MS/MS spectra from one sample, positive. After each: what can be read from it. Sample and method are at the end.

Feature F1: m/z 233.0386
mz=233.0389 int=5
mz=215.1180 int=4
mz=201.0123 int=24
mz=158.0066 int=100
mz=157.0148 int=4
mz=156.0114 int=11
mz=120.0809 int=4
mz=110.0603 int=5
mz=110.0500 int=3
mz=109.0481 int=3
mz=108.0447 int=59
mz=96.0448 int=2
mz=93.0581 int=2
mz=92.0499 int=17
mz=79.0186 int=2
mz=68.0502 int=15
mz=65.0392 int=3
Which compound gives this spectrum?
Ranked ion formulas (unconfirmed): C11H9N2O2S+ 0.34. Precursor loses CH4O to 201.0123, C2H5NO2 to 158.0066. Fragments with one fitting formula: 108.0447 C6H6NO+, 92.0499 C6H6N+. Retention 1.2 min.

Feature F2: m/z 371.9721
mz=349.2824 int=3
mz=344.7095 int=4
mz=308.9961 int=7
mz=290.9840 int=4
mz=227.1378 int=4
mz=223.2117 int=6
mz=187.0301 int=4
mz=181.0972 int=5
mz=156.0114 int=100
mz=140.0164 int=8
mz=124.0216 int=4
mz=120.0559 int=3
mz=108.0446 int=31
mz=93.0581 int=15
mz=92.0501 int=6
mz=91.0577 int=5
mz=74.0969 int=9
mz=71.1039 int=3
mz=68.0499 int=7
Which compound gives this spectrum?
Ranked ion formulas (unconfirmed): C8H11N3O8PS2+ 0.19; C14H15BrNO2S2+ 0.11. Fragments with one fitting formula: 108.0446 C6H6NO+, 92.0501 C6H6N+, 74.0969 C4H12N+, 68.0499 C4H6N+. Retention 1.2 min.

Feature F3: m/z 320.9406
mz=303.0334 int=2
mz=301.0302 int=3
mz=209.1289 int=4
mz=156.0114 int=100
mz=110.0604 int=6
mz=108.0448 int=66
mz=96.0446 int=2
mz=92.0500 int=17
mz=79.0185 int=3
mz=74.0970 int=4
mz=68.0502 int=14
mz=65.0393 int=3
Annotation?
Fragments with one fitting formula: 110.0604 C6H8NO+, 108.0448 C6H6NO+, 92.0500 C6H6N+. Retention 1.2 min.

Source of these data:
Species: Bacillus subtilis
Treatment: asulam
Project: ChemProp2-Xenobiotic Metabolism
Keywords: xenobiotic, sulfamethoxazole, sulfadimethoxine, asulam
